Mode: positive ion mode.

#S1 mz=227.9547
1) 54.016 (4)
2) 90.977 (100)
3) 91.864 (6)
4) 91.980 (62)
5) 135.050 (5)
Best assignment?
Reads as inorganic or metal-containing ion. This scan alone may not settle the call. Observed at 11.9 min.

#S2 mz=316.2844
1) 53.918 (3)
2) 65.955 (3)
3) 87.044 (94) C4H7O2+
4) 88.076 (11) C4H10NO+
5) 102.091 (9) C5H12NO+
6) 133.868 (4)
7) 230.248 (8) C14H32NO+ (loss of C4H6O2)
8) 256.263 (65) C16H34NO+ (loss of C2H4O2)
9) 316.284 (100) C18H38NO3+ (precursor)
Which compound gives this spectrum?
Ion C18H38NO3+, likely [M+H]+ of C18H37NO3; structure open. Observed at 11.9 min.
Structure candidates for C18H37NO3 [M+H]+, most likely first: 2-[dodecyl(2-hydroxyethyl)amino]ethyl acetate, CCCCCCCCCCCCN(CCO)CCOC(C)=O 57%; none of these 43%

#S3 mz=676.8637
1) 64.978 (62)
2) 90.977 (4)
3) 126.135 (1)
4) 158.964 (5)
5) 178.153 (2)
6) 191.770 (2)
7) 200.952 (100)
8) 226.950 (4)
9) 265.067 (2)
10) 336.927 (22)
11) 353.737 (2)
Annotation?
Reads as inorganic or metal-containing ion. Observed at 11.9 min.

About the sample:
MS platform: Q Exactive
Sample metadata: run type: pooled QC; method: C18 reversed-phase, positive mode, Q Exactive DDA
Study: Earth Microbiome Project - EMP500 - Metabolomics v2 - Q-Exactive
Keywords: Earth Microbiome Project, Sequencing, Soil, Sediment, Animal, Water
